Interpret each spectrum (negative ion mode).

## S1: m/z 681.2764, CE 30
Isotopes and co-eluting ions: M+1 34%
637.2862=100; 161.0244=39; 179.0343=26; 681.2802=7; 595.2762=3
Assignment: C33H45O15-; most likely C33H46O15 as [M-H]-. No structure assigned. (p = 0.80). tR 4.1 min.
Assigned peaks: m/z 161.0244 C9H5O3-; m/z 179.0343 C9H7O4-; m/z 637.2862 C32H45O13- loss of CO2; m/z 681.2802 precursor

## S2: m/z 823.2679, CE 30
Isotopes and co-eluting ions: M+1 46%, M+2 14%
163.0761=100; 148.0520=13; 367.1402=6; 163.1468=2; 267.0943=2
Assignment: Ion formula probably C38H47O20-. (p = 0.52). tR 4.1 min.
Chance of each structure for C19H24O10 [2M-H]-: C=CCc1ccc(OC2OC(COC(=O)CC(=O)O)C(O)C(O)C2O)c(OC)c1, p=30%; something else, p=70%
Assigned peaks: m/z 148.0520 C9H8O2-•; m/z 163.0761 C10H11O2-; m/z 367.1402 C18H23O8-

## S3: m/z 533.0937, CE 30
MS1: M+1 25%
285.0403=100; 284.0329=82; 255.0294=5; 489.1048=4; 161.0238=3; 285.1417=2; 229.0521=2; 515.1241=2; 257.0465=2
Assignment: Tentatively UNII-Y21Y84KXUM, O=C(O)CC(=O)OCC1OC(Oc2c(-c3ccc(O)cc3)oc3cc(O)cc(O)c3c2=O)C(O)C(O)C1O or a related isomer (C24H22O14, [M-H]-). Likely class: Flavonoids. (p = 0.52). tR 4.0 min.
Chance of each structure for C24H22O14 [M-H]-: UNII-Y21Y84KXUM, O=C(O)CC(=O)OCC1OC(Oc2c(-c3ccc(O)cc3)oc3cc(O)cc(O)c3c2=O)C(O)C(O)C1O, p=12%; something else, p=88%
Assigned peaks: m/z 284.0329 C15H8O6-•; m/z 285.0403 C15H9O6-; m/z 489.1048 C23H21O12- loss of CO2

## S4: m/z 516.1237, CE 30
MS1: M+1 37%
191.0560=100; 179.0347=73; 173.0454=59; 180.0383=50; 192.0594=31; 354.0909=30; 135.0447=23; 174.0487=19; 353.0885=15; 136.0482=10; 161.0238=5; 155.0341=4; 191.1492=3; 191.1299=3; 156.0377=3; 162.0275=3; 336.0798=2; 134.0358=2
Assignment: Likely 3,4-di-O-caffeoylquinic acid, O=C(C=Cc1ccc(O)c(O)c1)OC1CC(O)(C(=O)O)CC(O)C1OC(=O)C=Cc1ccc(O)c(O)c1 (C25H24O12, [M-H]-). Likely class: Organooxygen compounds. The selected precursor is its M+1 isotope peak. (p = 0.74). tR 4.1 min.

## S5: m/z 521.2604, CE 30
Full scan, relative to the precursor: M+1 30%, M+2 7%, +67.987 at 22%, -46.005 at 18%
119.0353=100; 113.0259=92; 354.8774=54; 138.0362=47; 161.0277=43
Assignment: Ion formula probably C24H41O12-. tR 4.1 min.

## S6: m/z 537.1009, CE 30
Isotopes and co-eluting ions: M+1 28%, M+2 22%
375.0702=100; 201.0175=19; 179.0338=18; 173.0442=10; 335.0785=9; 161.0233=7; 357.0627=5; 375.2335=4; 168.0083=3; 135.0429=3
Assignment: Likely 3,4-di-O-caffeoylquinic acid, O=C(C=Cc1ccc(O)c(O)c1)OC1CC(O)(C(=O)O)CC(O)C1OC(=O)C=Cc1ccc(O)c(O)c1 (C25H24O12, [M+Na-2H]-). Likely class: Organooxygen compounds. This ion alone may not settle the call. (p = 0.72). tR 4.0 min.
Assigned peaks: m/z 161.0233 C9H5O3- (piece *C(=O)C=Cc1ccc(O)c(O)c1); m/z 179.0338 C9H7O4- caffeate; m/z 201.0175 C9H6NaO4-

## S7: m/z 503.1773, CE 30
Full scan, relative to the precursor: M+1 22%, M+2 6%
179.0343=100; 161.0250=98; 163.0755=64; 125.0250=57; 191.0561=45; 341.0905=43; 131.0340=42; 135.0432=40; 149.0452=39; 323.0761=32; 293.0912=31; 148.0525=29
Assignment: C22H31O13-; most likely C21H30O11 as [M+HCOO]-. No structure assigned. (p = 0.76). tR 4.0 min.
Assigned peaks: m/z 125.0250 C6H5O3-; m/z 131.0340 C5H7O4-; m/z 148.0525 C9H8O2-•; m/z 149.0452 C5H9O5-; m/z 161.0250 C9H5O3-; m/z 163.0755 C10H11O2-; m/z 179.0343 C9H7O4-; m/z 191.0561 C7H11O6-; m/z 323.0761 C15H15O8-

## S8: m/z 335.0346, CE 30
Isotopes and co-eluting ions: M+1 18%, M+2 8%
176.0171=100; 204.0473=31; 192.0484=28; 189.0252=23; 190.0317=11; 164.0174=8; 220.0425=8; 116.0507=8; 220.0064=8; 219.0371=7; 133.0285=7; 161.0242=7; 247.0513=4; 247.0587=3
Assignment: C14H11N2O6S-; most likely C14H12N2O6S as [M-H]-. No structure assigned. (p = 0.78). tR 4.0 min.
Assigned peaks: m/z 116.0507 C8H6N-; m/z 133.0285 C8H5O2-; m/z 161.0242 C9H5O3-; m/z 164.0174 C8H6NOS-; m/z 176.0171 C9H6NOS-; m/z 189.0252 C10H7NOS-•; m/z 220.0064 C10H6NO3S-; m/z 220.0425 C11H10NO2S-

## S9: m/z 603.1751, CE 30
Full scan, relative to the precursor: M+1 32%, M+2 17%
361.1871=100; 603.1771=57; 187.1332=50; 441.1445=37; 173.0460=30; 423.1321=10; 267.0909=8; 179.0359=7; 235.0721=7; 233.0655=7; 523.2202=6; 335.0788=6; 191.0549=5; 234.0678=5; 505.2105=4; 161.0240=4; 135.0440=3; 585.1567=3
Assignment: C26H35O14S-; most likely C26H36O14S as [M-H]-. No structure assigned. (p = 0.83). tR 4.1 min.
Assigned peaks: m/z 161.0240 C9H5O3-; m/z 173.0460 C7H9O5-; m/z 187.1332 C10H19O3-; m/z 191.0549 C7H11O6-; m/z 233.0655 C9H13O7-; m/z 267.0909 C10H19O6S-; m/z 335.0788 C13H19O8S-; m/z 361.1871 C17H29O8-; m/z 423.1321 C17H27O10S-; m/z 441.1445 C17H29O11S-; m/z 603.1771 precursor

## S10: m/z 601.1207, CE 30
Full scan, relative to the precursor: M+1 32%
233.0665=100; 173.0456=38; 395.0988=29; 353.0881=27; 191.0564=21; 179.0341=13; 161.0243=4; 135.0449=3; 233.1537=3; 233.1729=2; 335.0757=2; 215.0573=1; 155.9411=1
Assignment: Tentatively O=C(O)CC(=O)OC1C(O)CC(OC(=O)C=Cc2ccc(O)c(O)c2)(C(=O)O)CC1OC(=O)C=Cc1ccc(O)c(O)c1 or a related isomer (C28H26O15, [M-H]-). Likely class: Carboxylic acids and derivatives. (p = 0.53). tR 4.0 min.
Chance of each structure for C28H26O15 [M-H]-: O=C(O)CC(=O)OC1C(OC(=O)C=Cc2ccc(O)c(O)c2)CC(O)(C(=O)O)CC1OC(=O)C=Cc1ccc(O)c(O)c1, p=19%; O=C(O)CC(=O)OC1CC(O)(C(=O)O)CC(OC(=O)C=Cc2ccc(O)c(O)c2)C1OC(=O)C=Cc1ccc(O)c(O)c1, p=10%; O=C(O)CC(=O)OC1CC(OC(=O)C=Cc2ccc(O)c(O)c2)(C(=O)O)CC(OC(=O)C=Cc2ccc(O)c(O)c2)C1O, p=10%; O=C(O)CC(=O)OC1C(O)CC(OC(=O)C=Cc2ccc(O)c(O)c2)(C(=O)O)CC1OC(=O)C=Cc1ccc(O)c(O)c1, p=7%; COC(=O)C(=O)OC1(C(=O)O)CC(OC(=O)C=Cc2ccc(O)c(O)c2)C(O)C(OC(=O)C=Cc2ccc(O)c(O)c2)C1, p=6%; something else, p=48%
Assigned peaks: m/z 173.0456 C7H9O5-; m/z 179.0341 C9H7O4-; m/z 191.0564 C7H11O6-; m/z 233.0665 C9H13O7-; m/z 353.0881 C16H17O9-; m/z 395.0988 C18H19O10-

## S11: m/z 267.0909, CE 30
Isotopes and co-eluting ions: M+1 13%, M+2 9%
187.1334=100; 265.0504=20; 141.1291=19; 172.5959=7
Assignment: Ion formula probably C10H19O6S-. A better scan would help confirm this. (p = 0.73). tR 4.1 min.
Assigned peaks: m/z 141.1291 C9H17O-; m/z 187.1334 C10H19O3- loss of SO3

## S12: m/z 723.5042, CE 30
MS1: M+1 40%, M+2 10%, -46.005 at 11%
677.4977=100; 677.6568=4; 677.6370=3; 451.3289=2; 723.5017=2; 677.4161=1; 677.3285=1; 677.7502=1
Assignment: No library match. Formula candidates: C41H71O10- 0.62. Precursor loses CH2O2 to 677.4977. tR 4.1 min.

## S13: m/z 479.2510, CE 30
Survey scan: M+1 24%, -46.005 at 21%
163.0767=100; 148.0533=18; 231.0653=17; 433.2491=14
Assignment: Composition C22H39O11-; not identified further. Likely class: Prenol lipids. A better scan would help confirm this. (p = 0.98). tR 4.1 min.
Assigned peaks: m/z 148.0533 C9H8O2-•; m/z 163.0767 C10H11O2-; m/z 231.0653 C13H11O4-

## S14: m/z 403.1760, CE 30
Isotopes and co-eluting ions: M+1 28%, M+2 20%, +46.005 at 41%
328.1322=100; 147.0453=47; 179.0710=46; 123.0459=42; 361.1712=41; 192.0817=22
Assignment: Ion formula probably C22H27O7-. (p = 0.85). tR 4.0 min.
Assigned peaks: m/z 123.0459 C7H7O2-; m/z 147.0453 C9H7O2-; m/z 179.0710 C10H11O3-; m/z 328.1322 C19H20O5-•

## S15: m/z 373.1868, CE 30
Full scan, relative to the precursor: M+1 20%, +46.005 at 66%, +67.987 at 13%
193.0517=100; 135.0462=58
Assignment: Composition C18H29O8-; not identified further. This ion alone may not settle the call. tR 4.1 min.

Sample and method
Sample origin: Ipomoea batatas
Mass spectrometer: Shimadzu LCMS-9030
Run details: extract: 80% methanol; material: leaves; strain: Jane; method: reversed-phase C18, negative mode, Shimadzu LCMS-9030 qTOF; sample source: leaves Biological Replication; number: 2
Study: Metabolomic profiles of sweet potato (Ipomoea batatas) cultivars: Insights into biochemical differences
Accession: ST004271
